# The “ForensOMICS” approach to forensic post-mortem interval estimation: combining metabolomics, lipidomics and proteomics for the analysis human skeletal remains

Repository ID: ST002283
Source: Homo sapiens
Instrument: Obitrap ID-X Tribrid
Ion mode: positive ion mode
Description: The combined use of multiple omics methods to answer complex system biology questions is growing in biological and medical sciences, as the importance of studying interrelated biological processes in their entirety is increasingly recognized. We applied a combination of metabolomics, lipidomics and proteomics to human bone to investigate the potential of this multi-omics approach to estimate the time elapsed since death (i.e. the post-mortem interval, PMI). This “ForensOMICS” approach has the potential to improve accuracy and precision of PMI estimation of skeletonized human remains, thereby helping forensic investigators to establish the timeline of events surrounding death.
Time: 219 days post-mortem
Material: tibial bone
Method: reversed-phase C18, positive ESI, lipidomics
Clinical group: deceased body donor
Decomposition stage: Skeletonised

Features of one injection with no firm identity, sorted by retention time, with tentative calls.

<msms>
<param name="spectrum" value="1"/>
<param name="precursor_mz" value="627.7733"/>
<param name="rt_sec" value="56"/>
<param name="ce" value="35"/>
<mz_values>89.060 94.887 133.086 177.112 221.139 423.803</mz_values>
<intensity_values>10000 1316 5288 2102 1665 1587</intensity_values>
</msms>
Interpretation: Fragments with one fitting formula: 89.060 C4H9O2+. Possible markers: 89.060 (polyethylene glycol unit). The spectrum may be mixed.

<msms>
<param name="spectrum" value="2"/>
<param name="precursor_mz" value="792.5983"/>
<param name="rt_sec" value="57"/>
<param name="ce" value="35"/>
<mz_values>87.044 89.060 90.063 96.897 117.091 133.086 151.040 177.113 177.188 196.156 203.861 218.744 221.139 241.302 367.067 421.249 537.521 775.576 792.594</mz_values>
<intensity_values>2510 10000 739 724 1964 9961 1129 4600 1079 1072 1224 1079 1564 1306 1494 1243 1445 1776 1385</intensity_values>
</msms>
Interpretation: Fragments with one fitting formula: 117.091 C6H13O2+, 89.060 C4H9O2+, 87.044 C4H7O2+. Possible markers: 89.060 (polyethylene glycol unit). The spectrum may be mixed.

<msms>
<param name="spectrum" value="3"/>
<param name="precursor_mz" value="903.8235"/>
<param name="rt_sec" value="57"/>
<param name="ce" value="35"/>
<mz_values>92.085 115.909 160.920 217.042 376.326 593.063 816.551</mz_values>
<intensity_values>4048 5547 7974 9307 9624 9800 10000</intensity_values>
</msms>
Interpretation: The ion is C57H108NO6+. The selected precursor is its M+1 isotope peak.

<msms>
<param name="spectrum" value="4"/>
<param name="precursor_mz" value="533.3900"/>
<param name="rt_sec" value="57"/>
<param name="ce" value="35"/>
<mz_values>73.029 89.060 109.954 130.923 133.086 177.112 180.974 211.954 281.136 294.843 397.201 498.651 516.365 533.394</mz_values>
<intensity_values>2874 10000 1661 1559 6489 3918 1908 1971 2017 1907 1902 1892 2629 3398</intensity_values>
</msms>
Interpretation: Fragments with one fitting formula: 89.060 C4H9O2+, 73.029 C3H5O2+. Possible markers: 89.060 (polyethylene glycol unit). The spectrum may be mixed.

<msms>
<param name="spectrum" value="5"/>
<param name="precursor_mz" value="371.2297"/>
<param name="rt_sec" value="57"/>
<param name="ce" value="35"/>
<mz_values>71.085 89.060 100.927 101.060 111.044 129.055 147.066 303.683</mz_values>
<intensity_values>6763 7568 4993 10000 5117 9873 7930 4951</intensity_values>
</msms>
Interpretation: Tentative composition C17H31N4O5+. The call may need more than this one scan. The spectrum may be mixed.
Assigned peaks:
  71.085 C5H11+
  101.060 C5H9O2+
  111.044 C6H7O2+
  129.055 C6H9O3+
  147.066 C6H11O4+

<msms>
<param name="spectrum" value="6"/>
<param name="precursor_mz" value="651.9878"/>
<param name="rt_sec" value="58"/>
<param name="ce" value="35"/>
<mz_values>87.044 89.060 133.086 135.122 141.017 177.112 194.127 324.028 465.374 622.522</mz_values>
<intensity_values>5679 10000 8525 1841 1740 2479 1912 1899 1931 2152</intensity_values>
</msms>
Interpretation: Fragments with one fitting formula: 89.060 C4H9O2+, 87.044 C4H7O2+. Possible markers: 89.060 (polyethylene glycol unit). The spectrum may be mixed.

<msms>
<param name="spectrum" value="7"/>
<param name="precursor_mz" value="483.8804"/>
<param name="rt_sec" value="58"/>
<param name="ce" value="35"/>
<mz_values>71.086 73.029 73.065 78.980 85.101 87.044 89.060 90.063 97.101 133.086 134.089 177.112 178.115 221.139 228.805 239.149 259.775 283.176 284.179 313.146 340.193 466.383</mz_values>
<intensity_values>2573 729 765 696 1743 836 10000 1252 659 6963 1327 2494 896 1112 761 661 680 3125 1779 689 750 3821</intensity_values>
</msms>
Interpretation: Fragments with one fitting formula: 97.101 C7H13+, 89.060 C4H9O2+, 87.044 C4H7O2+, 85.101 C6H13+, 73.065 C4H9O+, 73.029 C3H5O2+, 71.086 C5H11+. Possible markers: 89.060 (polyethylene glycol unit). The spectrum may be mixed.

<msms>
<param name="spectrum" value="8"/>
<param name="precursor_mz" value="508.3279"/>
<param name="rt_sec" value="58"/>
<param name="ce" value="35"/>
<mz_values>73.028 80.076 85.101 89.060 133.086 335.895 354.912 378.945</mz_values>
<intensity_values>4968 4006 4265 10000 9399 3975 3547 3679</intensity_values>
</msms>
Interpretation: Tentative composition C28H46NO7+. The spectrum may be mixed.
Assigned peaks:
  73.028 C3H5O2+
  85.101 C6H13+

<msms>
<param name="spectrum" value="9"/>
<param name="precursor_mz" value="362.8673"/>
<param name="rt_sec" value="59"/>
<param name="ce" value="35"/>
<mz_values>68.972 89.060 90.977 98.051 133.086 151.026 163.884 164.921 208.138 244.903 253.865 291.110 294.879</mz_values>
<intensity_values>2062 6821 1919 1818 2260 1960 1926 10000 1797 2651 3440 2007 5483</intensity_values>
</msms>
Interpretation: Reads as inorganic or metal-containing ion. The spectrum may be mixed.

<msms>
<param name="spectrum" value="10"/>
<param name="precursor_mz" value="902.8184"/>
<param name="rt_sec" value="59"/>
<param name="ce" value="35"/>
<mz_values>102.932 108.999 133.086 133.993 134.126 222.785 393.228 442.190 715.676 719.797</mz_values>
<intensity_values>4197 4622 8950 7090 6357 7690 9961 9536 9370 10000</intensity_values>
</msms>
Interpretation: The ion is C57H108NO6+.

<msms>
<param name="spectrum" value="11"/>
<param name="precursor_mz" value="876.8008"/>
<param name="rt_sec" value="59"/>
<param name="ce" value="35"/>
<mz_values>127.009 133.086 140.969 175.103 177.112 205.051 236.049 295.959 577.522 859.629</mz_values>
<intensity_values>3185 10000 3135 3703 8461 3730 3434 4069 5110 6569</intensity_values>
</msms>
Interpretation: Tentative composition C55H106NO6+. A better scan would help confirm this. The spectrum may be mixed.

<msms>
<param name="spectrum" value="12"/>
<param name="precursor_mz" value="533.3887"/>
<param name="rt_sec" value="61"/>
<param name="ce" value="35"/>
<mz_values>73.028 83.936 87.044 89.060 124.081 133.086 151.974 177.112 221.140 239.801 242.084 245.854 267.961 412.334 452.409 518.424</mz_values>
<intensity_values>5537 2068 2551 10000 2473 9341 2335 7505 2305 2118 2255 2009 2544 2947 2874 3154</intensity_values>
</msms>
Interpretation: Fragments with one fitting formula: 89.060 C4H9O2+, 87.044 C4H7O2+, 73.028 C3H5O2+. Possible markers: 89.060 (polyethylene glycol unit). The spectrum may be mixed.

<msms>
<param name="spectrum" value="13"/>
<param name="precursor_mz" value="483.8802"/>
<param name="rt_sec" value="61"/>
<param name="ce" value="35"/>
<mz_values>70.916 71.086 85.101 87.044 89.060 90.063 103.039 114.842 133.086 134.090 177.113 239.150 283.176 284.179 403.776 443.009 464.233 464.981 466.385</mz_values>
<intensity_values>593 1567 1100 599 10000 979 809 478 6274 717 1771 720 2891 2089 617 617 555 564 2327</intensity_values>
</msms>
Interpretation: Fragments with one fitting formula: 103.039 C4H7O3+, 89.060 C4H9O2+, 87.044 C4H7O2+, 85.101 C6H13+, 71.086 C5H11+. Possible markers: 89.060 (polyethylene glycol unit). The spectrum may be mixed.

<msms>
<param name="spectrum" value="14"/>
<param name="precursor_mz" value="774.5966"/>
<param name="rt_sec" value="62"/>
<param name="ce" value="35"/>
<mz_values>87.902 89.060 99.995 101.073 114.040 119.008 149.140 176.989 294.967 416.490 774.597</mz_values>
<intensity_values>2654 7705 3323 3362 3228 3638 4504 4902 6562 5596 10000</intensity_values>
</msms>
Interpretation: Tentative composition C39H84NO13+. A better scan would help confirm this. Much of the strong signal is not assigned to this ion.

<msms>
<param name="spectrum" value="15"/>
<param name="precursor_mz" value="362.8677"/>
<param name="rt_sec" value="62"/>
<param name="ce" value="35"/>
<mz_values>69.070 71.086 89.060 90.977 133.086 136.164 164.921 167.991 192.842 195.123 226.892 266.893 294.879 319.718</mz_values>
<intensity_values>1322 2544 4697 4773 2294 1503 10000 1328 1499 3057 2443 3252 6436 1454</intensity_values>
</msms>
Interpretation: Reads as inorganic or metal-containing ion. The spectrum may be mixed.

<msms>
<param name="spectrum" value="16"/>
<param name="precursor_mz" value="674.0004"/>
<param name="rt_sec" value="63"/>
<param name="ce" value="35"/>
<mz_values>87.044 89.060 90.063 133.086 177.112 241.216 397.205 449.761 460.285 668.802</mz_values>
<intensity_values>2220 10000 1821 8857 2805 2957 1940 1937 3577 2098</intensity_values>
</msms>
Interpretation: Fragments with one fitting formula: 89.060 C4H9O2+, 87.044 C4H7O2+. Possible markers: 89.060 (polyethylene glycol unit). The spectrum may be mixed.
